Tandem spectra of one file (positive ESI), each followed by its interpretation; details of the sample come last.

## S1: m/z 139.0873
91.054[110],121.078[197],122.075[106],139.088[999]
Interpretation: Composition C7H11N2O+; not identified further. A better scan would help confirm this. Elutes at 5.9 min.

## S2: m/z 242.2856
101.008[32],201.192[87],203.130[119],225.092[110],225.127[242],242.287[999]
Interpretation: Tentative composition C16H36N+. A better scan would help confirm this. Elutes at 6.1 min.

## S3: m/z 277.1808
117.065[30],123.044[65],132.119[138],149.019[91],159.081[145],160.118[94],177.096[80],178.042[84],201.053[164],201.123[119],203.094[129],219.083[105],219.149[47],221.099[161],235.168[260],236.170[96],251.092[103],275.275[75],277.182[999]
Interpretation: Tentative composition C17H25O3+. A better scan would help confirm this. Elutes at 6.1 min.

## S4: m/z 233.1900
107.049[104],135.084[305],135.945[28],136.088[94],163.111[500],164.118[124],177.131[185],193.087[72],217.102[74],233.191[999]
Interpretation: Composition C16H25O+; not identified further. Elutes at 6.2 min.

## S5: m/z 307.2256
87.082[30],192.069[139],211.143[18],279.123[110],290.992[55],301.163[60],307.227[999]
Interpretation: Tentative composition C17H32NaO3+. Another ion of the same compound would help confirm this. Elutes at 6.2 min.

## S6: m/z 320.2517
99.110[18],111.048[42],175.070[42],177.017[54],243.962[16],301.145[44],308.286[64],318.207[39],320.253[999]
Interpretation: Tentative composition C18H35NNaO2+. Another ion of the same compound would help confirm this. Elutes at 6.2 min.

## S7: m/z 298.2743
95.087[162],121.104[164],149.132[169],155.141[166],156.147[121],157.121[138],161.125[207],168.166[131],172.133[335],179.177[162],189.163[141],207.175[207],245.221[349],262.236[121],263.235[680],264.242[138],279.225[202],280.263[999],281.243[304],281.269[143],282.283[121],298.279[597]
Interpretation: Losses from the precursor: H2O to 280.263. Elutes at 6.2 min.

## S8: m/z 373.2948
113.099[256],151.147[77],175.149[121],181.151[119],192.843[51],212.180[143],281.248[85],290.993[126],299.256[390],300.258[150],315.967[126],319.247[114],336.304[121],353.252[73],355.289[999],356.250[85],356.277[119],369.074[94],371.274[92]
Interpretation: Tentative composition C21H41O5+. A better scan would help confirm this. Elutes at 6.2 min.

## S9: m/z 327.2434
104.076[15],136.077[16],147.078[21],171.014[18],183.168[13],193.029[18],207.221[29],213.131[19],215.129[22],219.020[14],244.120[15],269.113[15],269.168[31],271.113[15],271.140[42],271.183[203] "C17H23N2O+ (C4H8 lost)",272.187[18],297.197[34] "C19H25N2O+ (C2H6 lost)",299.077[16],308.913[16],311.204[27],327.242[999] "precursor"
Interpretation: Ion C21H31N2O+, likely [M+H]+ of C21H30N2O; structure open. A better scan would help confirm this. Confidence 0.79. Elutes at 6.3 min.

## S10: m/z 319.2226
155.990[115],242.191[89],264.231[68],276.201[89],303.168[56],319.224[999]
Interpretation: Tentative composition C18H32NaO3+. Another ion of the same compound would help confirm this. Elutes at 6.3 min.

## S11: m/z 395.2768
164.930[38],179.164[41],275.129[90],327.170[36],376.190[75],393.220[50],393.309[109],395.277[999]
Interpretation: Tentative composition C21H40NaO5+. Another ion of the same compound would help confirm this. Elutes at 6.3 min.

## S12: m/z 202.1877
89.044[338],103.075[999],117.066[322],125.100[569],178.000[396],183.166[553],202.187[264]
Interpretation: Tentative composition C12H25O2+. What was isolated is the M+1 isotope of that ion. Elutes at 6.3 min.

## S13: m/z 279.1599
129.090[33],135.111[31],149.025[999] "C8H5O3+",150.025[193],167.031[13],201.007[51],205.032[50],205.062[80],205.087[132] "C12H13O3+ (C4H10O lost)",219.106[37],219.140[31],277.230[27]
Interpretation: Tentatively Dibutyl phthalate, CCCCOC(=O)c1ccccc1C(=O)OCCCC or a related isomer (C16H22O4, [M+H]+). Confidence 0.60. Elutes at 6.3 min.
Structure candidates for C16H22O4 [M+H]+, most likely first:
Dibutyl phthalate, CCCCOC(=O)c1ccccc1C(=O)OCCCC (39%)
Diisobutyl phthalate, CC(C)COC(=O)c1ccccc1C(=O)OCC(C)C (5%)
Octyl hydrogen phthalate, CCCCCCCCOC(=O)c1ccccc1C(=O)O (4%)
Butyl isobutyl phthalate, CCCCOC(=O)c1ccccc1C(=O)OCC(C)C (3%)
other (49%)

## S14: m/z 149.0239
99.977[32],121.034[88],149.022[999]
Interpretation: Tentative composition C8H5O3+. Possibly formed in the source. Elutes at 6.3 min.

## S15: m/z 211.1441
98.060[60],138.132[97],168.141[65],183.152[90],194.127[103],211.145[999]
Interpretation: Ion C11H19N2O2+, likely [M+H]+ of C11H18N2O2; structure open. Elutes at 6.4 min.

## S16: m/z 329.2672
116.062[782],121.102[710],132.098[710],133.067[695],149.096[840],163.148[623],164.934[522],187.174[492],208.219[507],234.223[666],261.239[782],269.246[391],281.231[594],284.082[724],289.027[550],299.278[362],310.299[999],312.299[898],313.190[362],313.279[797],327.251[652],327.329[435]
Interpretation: Losses from the precursor: C2H4O2 to 269.246. Fragments with one fitting formula: 121.102 C9H13+. Elutes at 6.5 min.

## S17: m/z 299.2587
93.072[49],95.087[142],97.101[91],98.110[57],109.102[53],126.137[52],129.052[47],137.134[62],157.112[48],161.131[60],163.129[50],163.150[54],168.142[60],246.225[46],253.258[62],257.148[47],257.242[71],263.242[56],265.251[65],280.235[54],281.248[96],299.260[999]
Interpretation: Tentative composition C18H35O3+. Elutes at 6.6 min.

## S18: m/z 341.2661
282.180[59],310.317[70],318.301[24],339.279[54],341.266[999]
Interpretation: Tentative composition C20H37O4+. Another ion of the same compound would help confirm this. Elutes at 6.7 min.

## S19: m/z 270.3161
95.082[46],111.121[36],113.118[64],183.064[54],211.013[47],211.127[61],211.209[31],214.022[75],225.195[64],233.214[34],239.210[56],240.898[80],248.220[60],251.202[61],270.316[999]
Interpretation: Tentative composition C18H40N+. A better scan would help confirm this. Elutes at 6.8 min.

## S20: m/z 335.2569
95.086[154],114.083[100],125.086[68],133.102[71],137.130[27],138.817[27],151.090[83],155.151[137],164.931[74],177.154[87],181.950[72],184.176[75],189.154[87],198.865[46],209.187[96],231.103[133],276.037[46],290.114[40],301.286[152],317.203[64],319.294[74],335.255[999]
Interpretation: Tentative composition C19H36NaO3+. Another ion of the same compound would help confirm this. Elutes at 6.8 min.

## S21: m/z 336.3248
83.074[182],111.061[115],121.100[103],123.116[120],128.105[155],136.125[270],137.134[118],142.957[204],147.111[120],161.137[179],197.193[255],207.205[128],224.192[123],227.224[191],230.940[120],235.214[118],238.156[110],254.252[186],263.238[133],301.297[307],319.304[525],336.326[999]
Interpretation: Tentative composition C22H42NO+. A better scan would help confirm this. Elutes at 6.8 min.

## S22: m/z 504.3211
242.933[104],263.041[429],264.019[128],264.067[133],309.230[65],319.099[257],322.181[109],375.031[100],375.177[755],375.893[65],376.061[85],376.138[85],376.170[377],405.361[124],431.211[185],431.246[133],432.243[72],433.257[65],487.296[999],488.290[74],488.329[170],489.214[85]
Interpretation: Tentative composition C29H47NO4P+. Another ion of the same compound would help confirm this. Elutes at 6.9 min.

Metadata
Source given for the study: Staphylococcus
Mass spectrometer: maXis
Run details: extract: methanol; medium: Tryptic Soy Broth; material: bacterial culture supernatant extract; setting: healthy human skin isolate
Dataset: Staphylococcus healthy skin isolates
